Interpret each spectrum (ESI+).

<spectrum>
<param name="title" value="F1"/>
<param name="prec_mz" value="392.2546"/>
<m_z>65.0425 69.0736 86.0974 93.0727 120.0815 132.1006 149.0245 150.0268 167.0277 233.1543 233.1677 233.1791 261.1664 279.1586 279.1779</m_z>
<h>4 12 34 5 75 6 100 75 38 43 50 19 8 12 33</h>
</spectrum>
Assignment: Ion formula probably C21H34N3O4+. (p = 0.64). RT = 840 s.
Structure candidates for C21H33N3O4 [M+H]+, most likely first: 17% Ile-Phe-Ile, CCC(C)C(N)C(=O)NC(Cc1ccccc1)C(=O)NC(C(=O)O)C(C)CC | 9% Ile-Phe-Leu, CCC(C)C(N)C(=O)NC(Cc1ccccc1)C(=O)NC(CC(C)C)C(=O)O | 6% Leu-Phe-Ile, CCC(C)C(NC(=O)C(Cc1ccccc1)NC(=O)C(N)CC(C)C)C(=O)O | 5% Phe-Leu-Ile, CCC(C)C(NC(=O)C(CC(C)C)NC(=O)C(N)Cc1ccccc1)C(=O)O | 4% Leu-Phe-Leu, CC(C)CC(N)C(=O)NC(Cc1ccccc1)C(=O)NC(CC(C)C)C(=O)O | 59% something else
Peak assignments: 86.0974 = C5H12N+ | 120.0815 = C8H10N+ | 149.0245 = C8H5O3+ | 233.1543 = C15H21O2+ loss of C6H13N3O2 | 233.1791 = C15H23NO+• | 279.1586 = C16H23O4+ loss of C5H11N3

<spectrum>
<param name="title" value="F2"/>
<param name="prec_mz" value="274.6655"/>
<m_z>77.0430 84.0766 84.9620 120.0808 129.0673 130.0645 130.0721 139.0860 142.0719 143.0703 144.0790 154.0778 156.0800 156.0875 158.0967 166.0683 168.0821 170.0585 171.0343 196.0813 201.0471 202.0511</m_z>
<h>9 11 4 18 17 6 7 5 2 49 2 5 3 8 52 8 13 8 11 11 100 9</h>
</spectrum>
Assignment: No confident match or formula. RT = 825 s

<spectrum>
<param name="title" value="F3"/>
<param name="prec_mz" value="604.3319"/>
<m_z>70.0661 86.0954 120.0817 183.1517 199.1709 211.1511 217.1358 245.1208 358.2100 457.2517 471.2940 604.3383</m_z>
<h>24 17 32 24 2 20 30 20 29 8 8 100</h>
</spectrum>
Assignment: [M+H]+ of C30H45N5O8; a weak lead is CC(C)CC(N)C(=O)N1CCCC1C(=O)NC(CC(=O)O)C(=O)NC(CC(C)C)C(=O)NC(Cc1ccccc1)C(=O)O or something close to it. (p = 0.51). RT = 867 s.
Structure candidates for C30H45N5O8 [M+H]+, most likely first: 20% CC(C)CC(N)C(=O)N1CCCC1C(=O)NC(CC(=O)O)C(=O)NC(CC(C)C)C(=O)NC(Cc1ccccc1)C(=O)O | 7% CC(C)CC(NC(=O)C1CCCN1C(=O)C(N)CCC(=O)O)C(=O)NC(Cc1ccccc1)C(=O)NC(C(=O)O)C(C)C | 4% CCC(C)C(NC(=O)C(Cc1ccccc1)NC(=O)C1CCCN1C(=O)C(N)CC(C)C)C(=O)NC(CC(=O)O)C(=O)O (in silico) | 3% CCC(C)C(NC(=O)C(CC(C)C)NC(=O)C1CCCN1C(=O)C(N)Cc1ccccc1)C(=O)NC(CC(=O)O)C(=O)O (in silico) | 66% something else
Peak assignments: 70.0661 = C4H8N+ | 120.0817 = C8H10N+ | 245.1208 = C18H15N+• | 358.2100 = C15H28N5O5+ | 457.2517 = C29H33N2O3+ loss of CH13N3O5 | 604.3383 = C30H46N5O8+ precursor

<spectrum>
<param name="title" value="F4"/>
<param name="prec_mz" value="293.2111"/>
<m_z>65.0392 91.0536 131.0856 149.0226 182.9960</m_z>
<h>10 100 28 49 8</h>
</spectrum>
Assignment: C18H29O3+; most likely C18H28O3 as [M+H]+. No structure assigned. (p = 0.77). RT = 849 s.
Structure candidates for C18H28O3 [M+H]+, most likely first: 15% benzyl 11-hydroxyundecanoate, O=C(CCCCCCCCCCO)OCc1ccccc1 | 8% 3-methoxy-3,7-dimethyl-1-phenylmethoxyoct-6-en-2-ol, COC(C)(CCC=C(C)C)C(O)COCc1ccccc1 | 4% 5-[(2S,5S)-5-methyloxan-2-yl]-1-phenylmethoxypentan-2-ol, CC1CCC(CCCC(O)COCc2ccccc2)OC1 | 73% something else
Peak assignments: 65.0392 = C5H5+ | 91.0536 = C7H7+ | 131.0856 = C10H11+ loss of C8H18O3

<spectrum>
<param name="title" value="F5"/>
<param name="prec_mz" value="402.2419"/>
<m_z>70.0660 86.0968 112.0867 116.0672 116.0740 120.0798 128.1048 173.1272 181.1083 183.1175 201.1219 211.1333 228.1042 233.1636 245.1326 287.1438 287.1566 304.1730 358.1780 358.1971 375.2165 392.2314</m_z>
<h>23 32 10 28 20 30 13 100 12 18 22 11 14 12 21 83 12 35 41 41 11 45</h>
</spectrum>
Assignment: Ion formula probably C19H36N3O4S+. RT = 824 s

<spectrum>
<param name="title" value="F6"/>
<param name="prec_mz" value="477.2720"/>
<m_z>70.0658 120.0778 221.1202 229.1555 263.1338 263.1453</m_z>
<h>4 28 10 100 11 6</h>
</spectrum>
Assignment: C24H37N4O6+; most likely C24H36N4O6 as [M+H]+. No structure assigned. (p = 0.77). RT = 823 s.
Peak assignments: 70.0658 = C4H8N+ | 120.0778 = C3H10N3O2+ | 221.1202 = C16H15N+• | 229.1555 = C11H21N2O3+

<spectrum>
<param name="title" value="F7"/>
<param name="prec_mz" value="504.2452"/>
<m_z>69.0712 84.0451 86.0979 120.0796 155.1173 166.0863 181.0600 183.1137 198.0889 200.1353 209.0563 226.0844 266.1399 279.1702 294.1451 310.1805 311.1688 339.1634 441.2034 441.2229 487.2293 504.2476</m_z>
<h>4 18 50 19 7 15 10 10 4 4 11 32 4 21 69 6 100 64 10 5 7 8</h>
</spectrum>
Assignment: C24H34N5O7+; most likely C24H33N5O7 as [M+H]+. No structure assigned. (p = 0.80). RT = 825 s.
Peak assignments: 84.0451 = C4H6NO+ | 155.1173 = C8H15N2O+ | 166.0863 = C9H12NO2+ | 183.1137 = C9H15N2O2+ | 209.0563 = C9H9N2O4+ | 279.1702 = C15H23N2O3+ | 294.1451 = C14H20N3O4+ | 310.1805 = C20H24NO2+ loss of C4H10N4O5 | 504.2476 = C24H34N5O7+ precursor

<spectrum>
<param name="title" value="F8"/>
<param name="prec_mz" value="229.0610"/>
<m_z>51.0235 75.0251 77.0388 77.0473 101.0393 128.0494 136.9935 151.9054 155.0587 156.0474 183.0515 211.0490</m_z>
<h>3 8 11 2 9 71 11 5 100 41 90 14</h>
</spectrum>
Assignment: The ion is C12H9N2O3+. This ion alone may not settle the call. RT = 832 s

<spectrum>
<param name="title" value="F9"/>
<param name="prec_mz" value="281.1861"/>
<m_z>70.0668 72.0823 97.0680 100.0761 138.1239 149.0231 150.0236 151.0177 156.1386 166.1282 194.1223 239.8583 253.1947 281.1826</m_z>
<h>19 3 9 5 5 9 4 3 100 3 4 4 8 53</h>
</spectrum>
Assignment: Formula candidates: C15H25N2O3+ (score 0.36, explains 44%). Low-mass fragments fit 156.1386 C9H18NO+, 100.0761 C5H10NO+. RT = 841 s

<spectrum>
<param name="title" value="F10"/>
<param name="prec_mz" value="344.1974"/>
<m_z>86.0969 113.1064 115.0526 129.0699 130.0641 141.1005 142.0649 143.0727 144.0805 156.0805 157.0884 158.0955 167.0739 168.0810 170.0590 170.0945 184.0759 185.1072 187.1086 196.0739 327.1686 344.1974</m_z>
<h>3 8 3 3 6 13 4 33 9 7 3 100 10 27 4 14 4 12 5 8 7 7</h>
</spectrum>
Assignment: C19H26N3O3+; most likely C19H25N3O3 as [M+H]+. No structure assigned. RT = 830 s

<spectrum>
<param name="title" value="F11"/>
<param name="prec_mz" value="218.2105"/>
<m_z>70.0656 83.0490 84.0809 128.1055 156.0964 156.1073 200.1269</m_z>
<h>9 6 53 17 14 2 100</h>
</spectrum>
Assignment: No confident match or formula. RT = 864 s

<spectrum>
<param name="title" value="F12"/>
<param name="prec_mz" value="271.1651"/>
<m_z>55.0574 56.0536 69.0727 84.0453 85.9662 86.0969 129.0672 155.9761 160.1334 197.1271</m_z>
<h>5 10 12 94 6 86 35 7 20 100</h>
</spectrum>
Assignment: C13H23N2O4+; most likely C13H22N2O4 as [M+H]+. No structure assigned. Likely class: Carboxylic acids and derivatives. A better scan would help confirm this. (p = 0.92). RT = 867 s.
Peak assignments: 84.0453 = C4H6NO+ loss of C9H17NO3 | 86.0969 = C5H12N+ loss of C8H11NO4 | 160.1334 = C8H18NO2+ loss of C5H5NO2

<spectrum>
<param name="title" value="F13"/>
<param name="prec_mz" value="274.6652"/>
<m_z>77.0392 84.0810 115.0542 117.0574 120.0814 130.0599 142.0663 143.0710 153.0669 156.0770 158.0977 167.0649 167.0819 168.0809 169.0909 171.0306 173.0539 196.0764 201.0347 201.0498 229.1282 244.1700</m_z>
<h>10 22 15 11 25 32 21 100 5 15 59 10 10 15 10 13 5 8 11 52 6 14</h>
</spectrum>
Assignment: Not annotated. RT = 823 s

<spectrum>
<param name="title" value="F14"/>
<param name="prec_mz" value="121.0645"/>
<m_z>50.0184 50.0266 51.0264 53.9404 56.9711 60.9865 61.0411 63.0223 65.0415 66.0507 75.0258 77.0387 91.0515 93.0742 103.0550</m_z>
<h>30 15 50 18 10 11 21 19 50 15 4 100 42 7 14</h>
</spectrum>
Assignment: Ion formula probably C8H9O+. The call may need more than this one scan. Much of the strong signal is not assigned to this ion. RT = 854 s

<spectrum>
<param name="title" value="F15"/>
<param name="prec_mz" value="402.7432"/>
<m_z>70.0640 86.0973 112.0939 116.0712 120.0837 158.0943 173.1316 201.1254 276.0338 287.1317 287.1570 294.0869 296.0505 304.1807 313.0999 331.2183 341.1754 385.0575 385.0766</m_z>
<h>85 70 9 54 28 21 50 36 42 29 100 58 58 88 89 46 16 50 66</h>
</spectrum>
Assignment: Low-mass fragments fit 116.0712 C5H10NO2+, 86.0973 C5H12N+. Possible markers: 86.0973 (leucine or isoleucine immonium). RT = 826 s

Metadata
Source given for the study: vinegar
Acquired on: Agilent 5977B,  TripleTOF5600
Material: commercial vinegar
Title: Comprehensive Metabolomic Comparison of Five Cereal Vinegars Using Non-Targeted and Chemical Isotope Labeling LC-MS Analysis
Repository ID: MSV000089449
